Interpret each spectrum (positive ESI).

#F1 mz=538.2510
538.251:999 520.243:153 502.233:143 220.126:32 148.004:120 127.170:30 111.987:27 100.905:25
Tentative composition C30H34F2N3O4+. A better scan would help confirm this. Retention 4.7 min.
Peak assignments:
  m/z 538.251 precursor
  m/z 520.243 C30H32F2N3O3+
  m/z 220.126 C9H16F2N3O+
  m/z 148.004 C4H3FNO4+
Chance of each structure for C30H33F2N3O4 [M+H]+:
  0.07 CC(C)(O)c1ccc(CN2CCC(c3ccc4ncc(C5CCC(=O)NC5=O)cc4c3F)C(C)(O)C2)cc1F
  0.04 Cc1cccc(C(F)F)c1Oc1ccc(C(C)(C)O)cc1-c1cn(C)c(=O)c2[nH]c(C(=O)NC(C)(C)C)cc12
  0.89 not listed

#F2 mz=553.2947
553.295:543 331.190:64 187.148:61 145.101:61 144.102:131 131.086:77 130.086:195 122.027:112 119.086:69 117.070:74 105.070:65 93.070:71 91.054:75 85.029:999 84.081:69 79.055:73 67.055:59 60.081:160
Fragments with one fitting formula: 145.101 C11H13+, 144.102 C7H14NO2+, 131.086 C10H11+, 130.086 C6H12NO2+, 119.086 C9H11+, 117.070 C9H9+, 105.070 C8H9+, 93.070 C7H9+, 91.054 C7H7+, 85.029 C4H5O2+, 84.081 C5H10N+, 79.055 C6H7+, 67.055 C5H7+, 60.081 C3H10N+. Possible markers: 85.029 (the acylcarnitine marker). Tentative formulas, best first: C28H45N2O7S+ (score 0.43, explains 100%). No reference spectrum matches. Retention 4.7 min.

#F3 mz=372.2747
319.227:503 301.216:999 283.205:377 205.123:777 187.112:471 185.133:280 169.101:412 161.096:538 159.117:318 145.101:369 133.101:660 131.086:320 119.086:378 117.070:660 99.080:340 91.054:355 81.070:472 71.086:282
[M+NH4]+ of C20H34O5; best candidate, uncertain: 13,14-dihydro-15-keto-PGF2alpha (LMFA03010027), CCCCCC(=O)CCC1C(O)CC(O)C1CC=CCCCC(=O)O. Retention 4.7 min.
Peak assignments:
  m/z 319.227 C20H31O3+
  m/z 301.216 C20H29O2+
  m/z 283.205 C20H27O+
  m/z 187.112 C13H15O+
  m/z 185.133 C14H17+
  m/z 169.101 C13H13+
  m/z 161.096 C11H13O+
  m/z 159.117 C12H15+
  m/z 145.101 C11H13+
  m/z 133.101 C10H13+
  m/z 131.086 C10H11+
  m/z 119.086 C9H11+
  m/z 117.070 C9H9+
  m/z 99.080 C6H11O+
  m/z 91.054 C7H7+
  m/z 81.070 C6H9+
  m/z 71.086 C5H11+
Chance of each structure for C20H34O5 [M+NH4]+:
  0.57 13,14-dihydro-15-keto-PGF2alpha (LMFA03010027), CCCCCC(=O)CCC1C(O)CC(O)C1CC=CCCCC(=O)O
  0.43 not listed

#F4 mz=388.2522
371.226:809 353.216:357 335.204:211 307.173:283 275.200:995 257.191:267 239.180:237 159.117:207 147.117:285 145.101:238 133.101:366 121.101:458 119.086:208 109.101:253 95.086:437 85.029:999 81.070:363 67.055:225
Tentative composition C20H38NO4S+. A better scan would help confirm this. Retention 4.8 min.
Peak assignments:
  m/z 371.226 C20H35O4S+
  m/z 353.216 C20H33O3S+
  m/z 335.204 C20H31O2S+
  m/z 307.173 C18H27O2S+
  m/z 275.200 C18H27O2+
  m/z 257.191 C18H25O+
  m/z 239.180 C18H23+
  m/z 159.117 C12H15+
  m/z 147.117 C11H15+
  m/z 145.101 C11H13+
  m/z 133.101 C10H13+
  m/z 121.101 C9H13+
  m/z 119.086 C9H11+
  m/z 109.101 C8H13+
  m/z 95.086 C7H11+
  m/z 85.029 C4H5O2+
  m/z 81.070 C6H9+
  m/z 67.055 C5H7+

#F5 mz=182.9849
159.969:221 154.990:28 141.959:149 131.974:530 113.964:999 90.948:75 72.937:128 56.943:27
Likely inorganic or metal-containing ion. Retention 4.8 min.

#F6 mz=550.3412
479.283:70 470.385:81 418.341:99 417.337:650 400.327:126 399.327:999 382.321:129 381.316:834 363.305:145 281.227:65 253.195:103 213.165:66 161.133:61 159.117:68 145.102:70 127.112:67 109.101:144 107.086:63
Ion C27H52NO8S+, likely [M+NH4]+ of C27H48O8S; structure open. Retention 4.9 min.

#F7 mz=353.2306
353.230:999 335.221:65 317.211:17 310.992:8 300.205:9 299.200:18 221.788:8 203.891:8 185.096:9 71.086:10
Tentative composition C18H34NaO5+. A better scan would help confirm this. Retention 4.9 min.
Peak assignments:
  m/z 353.230 precursor
  m/z 335.221 C18H32NaO4+
  m/z 71.086 C5H11+

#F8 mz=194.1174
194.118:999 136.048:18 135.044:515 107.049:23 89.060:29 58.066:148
[M]+ of C11H16NO2; best candidate, uncertain: (4-carboxyphenyl)methyl-trimethylazanium, C[N+](C)(C)Cc1ccc(C(=O)O)cc1. Retention 4.9 min.
Peak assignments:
  m/z 194.118 precursor
  m/z 135.044 C8H7O2+
  m/z 107.049 C7H7O+
  m/z 58.066 C3H8N+
Chance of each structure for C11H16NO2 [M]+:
  0.58 (4-carboxyphenyl)methyl-trimethylazanium, C[N+](C)(C)Cc1ccc(C(=O)O)cc1
  0.06 (3-carboxyphenyl)methyl-trimethylazanium, C[N+](C)(C)Cc1cccc(C(=O)O)c1
  0.36 not listed

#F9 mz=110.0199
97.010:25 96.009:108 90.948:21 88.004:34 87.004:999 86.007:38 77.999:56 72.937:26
Probably not a sample metabolite as such: magnesium adduct ion, MgC2H4N3O+. A better scan would help confirm this. Retention 5.0 min.

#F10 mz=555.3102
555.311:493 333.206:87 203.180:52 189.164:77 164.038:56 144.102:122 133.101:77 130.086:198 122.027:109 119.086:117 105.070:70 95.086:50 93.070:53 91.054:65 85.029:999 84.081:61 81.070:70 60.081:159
Fragments with one fitting formula: 144.102 C7H14NO2+, 133.101 C10H13+, 130.086 C6H12NO2+, 119.086 C9H11+, 105.070 C8H9+, 93.070 C7H9+, 91.054 C7H7+, 85.029 C4H5O2+, 84.081 C5H10N+, 81.070 C6H9+, 60.081 C3H10N+. Possible markers: 85.029 (the acylcarnitine marker). Tentative formulas, best first: C28H47N2O7S+ (score 0.49, explains 100%). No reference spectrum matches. Retention 5.0 min.

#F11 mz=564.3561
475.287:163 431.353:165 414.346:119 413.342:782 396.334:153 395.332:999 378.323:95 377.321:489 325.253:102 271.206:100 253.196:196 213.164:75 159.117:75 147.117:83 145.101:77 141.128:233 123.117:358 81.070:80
Ion C28H54NO8S+, likely [M+NH4]+ of C28H50O8S; structure open. Retention 5.0 min.

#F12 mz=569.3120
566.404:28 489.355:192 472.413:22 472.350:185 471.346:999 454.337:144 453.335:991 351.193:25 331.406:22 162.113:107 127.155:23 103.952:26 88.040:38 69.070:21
Ion C28H50NaO8S+, likely [M+Na]+ of C28H50O8S; structure open. Retention 5.0 min.

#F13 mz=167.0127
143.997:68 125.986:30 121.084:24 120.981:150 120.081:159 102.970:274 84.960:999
Probably not a sample metabolite as such: calcium adduct ion, CaC5H7N2O2+. Retention 5.0 min.

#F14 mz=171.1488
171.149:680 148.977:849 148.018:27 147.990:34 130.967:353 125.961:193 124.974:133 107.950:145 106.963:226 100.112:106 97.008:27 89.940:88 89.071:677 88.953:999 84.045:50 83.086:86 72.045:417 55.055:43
Ion C9H19N2O+, likely [M+H]+ of C9H18N2O; structure open. Some main peaks are unassigned, so the spectrum may be mixed. Retention 5.0 min.

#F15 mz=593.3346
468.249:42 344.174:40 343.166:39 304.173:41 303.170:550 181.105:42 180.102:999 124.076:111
[M+H]+ of C33H44N4O6, probably Urobilinogen, CCC1=C(C)C(Cc2[nH]c(Cc3[nH]c(CC4NC(=O)C(C)=C4CC)c(C)c3CCC(=O)O)c(CCC(=O)O)c2C)NC1=O. Likely class: Tetrapyrroles and derivatives. Retention 5.1 min.
Peak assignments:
  m/z 468.249 C26H34N3O5+
  m/z 303.170 C17H23N2O3+
  m/z 180.102 C10H14NO2+
  m/z 124.076 C7H10NO+
Chance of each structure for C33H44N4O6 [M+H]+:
  0.70 Urobilinogen, CCC1=C(C)C(Cc2[nH]c(Cc3[nH]c(CC4NC(=O)C(C)=C4CC)c(C)c3CCC(=O)O)c(CCC(=O)O)c2C)NC1=O
  0.06 CCC1=C(C)C(Cc2[nH]c(Cc3[nH]c(CC4NC(=O)C(CC)=C4C)c(C)c3CCC(=O)O)c(CCC(=O)O)c2C)NC1=O
  0.24 not listed

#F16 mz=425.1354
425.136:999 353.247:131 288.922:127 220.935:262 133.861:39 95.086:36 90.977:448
Tentative composition C22H26KO6+. This ion alone may not settle the call. Retention 5.1 min.

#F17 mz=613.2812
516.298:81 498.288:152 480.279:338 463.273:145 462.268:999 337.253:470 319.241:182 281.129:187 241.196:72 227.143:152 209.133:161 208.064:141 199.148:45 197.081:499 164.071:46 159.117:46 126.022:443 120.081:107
The ion is C26H49N2O10S2+. Likely class: Steroids and steroid derivatives. Retention 5.1 min.
Peak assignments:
  m/z 516.298 C26H46NO7S+
  m/z 281.129 C17H17N2O2+
  m/z 241.196 C18H25+
  m/z 227.143 C16H19O+
  m/z 208.064 C7H14NO4S+
  m/z 199.148 C15H19+
  m/z 197.081 C10H13O4+
  m/z 164.071 C9H10NO2+
  m/z 159.117 C12H15+
  m/z 126.022 C2H8NO3S+
  m/z 120.081 C8H10N+

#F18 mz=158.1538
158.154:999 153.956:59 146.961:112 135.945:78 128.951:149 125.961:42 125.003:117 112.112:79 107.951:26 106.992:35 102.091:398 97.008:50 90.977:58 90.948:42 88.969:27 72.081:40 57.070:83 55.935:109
Ion C9H20NO+, likely [M+H]+ of C9H19NO; structure open. Retention 5.1 min.

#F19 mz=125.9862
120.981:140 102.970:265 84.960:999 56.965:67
Probably not a sample metabolite as such: calcium adduct ion, CaC3H4NO2+. Retention 5.1 min.

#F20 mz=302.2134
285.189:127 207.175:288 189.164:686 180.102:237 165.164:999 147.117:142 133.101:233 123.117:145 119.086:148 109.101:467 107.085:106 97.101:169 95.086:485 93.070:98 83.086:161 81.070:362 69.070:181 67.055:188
Tentative composition C16H32NO2S+. Retention 5.2 min.
Peak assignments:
  m/z 285.189 C16H29O2S+
  m/z 207.175 C14H23O+
  m/z 189.164 C14H21+
  m/z 165.164 C12H21+
  m/z 147.117 C11H15+
  m/z 133.101 C10H13+
  m/z 123.117 C9H15+
  m/z 119.086 C9H11+
  m/z 109.101 C8H13+
  m/z 107.085 C8H11+
  m/z 97.101 C7H13+
  m/z 95.086 C7H11+
  m/z 93.070 C7H9+
  m/z 83.086 C6H11+
  m/z 81.070 C6H9+
  m/z 69.070 C5H9+
  m/z 67.055 C5H7+

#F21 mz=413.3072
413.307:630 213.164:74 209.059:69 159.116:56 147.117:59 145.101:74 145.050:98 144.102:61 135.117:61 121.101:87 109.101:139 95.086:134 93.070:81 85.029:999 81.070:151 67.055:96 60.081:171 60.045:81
The ion is C27H41O3+. Likely class: Steroids and steroid derivatives. A better scan would help confirm this. Retention 5.2 min.
Peak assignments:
  m/z 413.307 precursor
  m/z 213.164 C16H21+
  m/z 159.116 C12H15+
  m/z 147.117 C11H15+
  m/z 145.101 C11H13+
  m/z 135.117 C10H15+
  m/z 121.101 C9H13+
  m/z 109.101 C8H13+
  m/z 95.086 C7H11+
  m/z 93.070 C7H9+
  m/z 85.029 C4H5O2+
  m/z 81.070 C6H9+
  m/z 67.055 C5H7+
Chance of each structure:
  0.16 Calcipotriol, C=C1C(=CC=C2CCCC3(C)C2CCC3C(C)C=CC(O)C2CC2)CC(O)CC1O as [M+H]+
  0.05 C=C1C(=CC=C2CCCC3(C)C2CCC3C(C)CC#CC(C)(C)O)CC(O)CC1O as [M+H]+
  0.04 CC(C=CCC(C)C1CCC2C3C(O)CC4CC(O)CCC4(C)C3CC(O)C12C)C(=O)O as [M+H-2H2O]+
  0.75 not listed

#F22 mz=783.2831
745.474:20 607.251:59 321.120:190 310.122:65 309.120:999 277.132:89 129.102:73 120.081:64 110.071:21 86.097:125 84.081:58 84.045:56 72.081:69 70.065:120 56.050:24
Tentative composition C39H44N4NaO12+. Retention 5.2 min.
Peak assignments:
  m/z 277.132 C16H18N2NaO+
  m/z 129.102 C6H13N2O+
  m/z 120.081 C8H10N+
  m/z 86.097 C5H12N+
  m/z 84.081 C5H10N+
  m/z 84.045 C4H6NO+
  m/z 72.081 C4H10N+
  m/z 70.065 C4H8N+
Chance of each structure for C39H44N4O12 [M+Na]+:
  0.24 Bilirubin glucuronide, C=CC1=C(C)C(=Cc2[nH]c(Cc3[nH]c(C=C4NC(=O)C(C)=C4C=C)c(C)c3CCC(=O)O)c(CCC(=O)OC3OC(C(=O)O)C(O)C(O)C3O)c2C)NC1=O
  0.20 mono(glucosyluronic acid)bilirubin, C=CC1=C(C)C(=Cc2[nH]c(Cc3[nH]c(C=C4NC(=O)C(C)=C4C=C)c(C)c3CCC(=O)OC3OC(C(=O)O)C(O)C(O)C3O)c(CCC(=O)O)c2C)NC1=O
  0.56 not listed

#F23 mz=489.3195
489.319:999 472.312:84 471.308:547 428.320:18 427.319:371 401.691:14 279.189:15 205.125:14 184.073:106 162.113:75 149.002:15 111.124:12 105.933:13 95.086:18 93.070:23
Ion C27H46NaO6+, likely [M+Na]+ of C27H46O6; structure open. Likely class: Steroids and steroid derivatives. Retention 5.2 min.
Peak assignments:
  m/z 489.319 precursor
  m/z 471.308 C27H44NaO5+
  m/z 427.319 C26H44NaO3+
  m/z 184.073 C9H12O4+•
  m/z 93.070 C7H9+
Chance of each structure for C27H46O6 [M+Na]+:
  0.07 CC(CCC(O)C(C)C(=O)O)C1CCC2C3C(O)CC4CC(O)CCC4(C)C3CC(O)C12C
  0.05 CC(CCCC(C)(O)C(=O)O)C1CCC2C3C(O)CC4CC(O)CCC4(C)C3CC(O)C12C
  0.88 not listed

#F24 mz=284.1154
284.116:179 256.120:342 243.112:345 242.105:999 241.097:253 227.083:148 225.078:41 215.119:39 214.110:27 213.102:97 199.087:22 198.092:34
Losses from the precursor: CO to 256.120, C2H2O to 242.105. No formula scored well. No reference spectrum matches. Retention 5.2 min.

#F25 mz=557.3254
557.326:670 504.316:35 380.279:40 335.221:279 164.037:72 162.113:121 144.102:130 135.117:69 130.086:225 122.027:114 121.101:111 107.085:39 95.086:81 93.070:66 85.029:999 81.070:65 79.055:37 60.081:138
Fragments with one fitting formula: 162.113 C7H16NO3+, 144.102 C7H14NO2+, 135.117 C10H15+, 130.086 C6H12NO2+, 121.101 C9H13+, 95.086 C7H11+, 93.070 C7H9+, 85.029 C4H5O2+, 81.070 C6H9+, 60.081 C3H10N+. Possible markers: 85.029 (the acylcarnitine marker). Tentative formulas, best first: C28H49N2O7S+ (score 0.19, explains 94%). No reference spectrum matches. Retention 5.2 min.
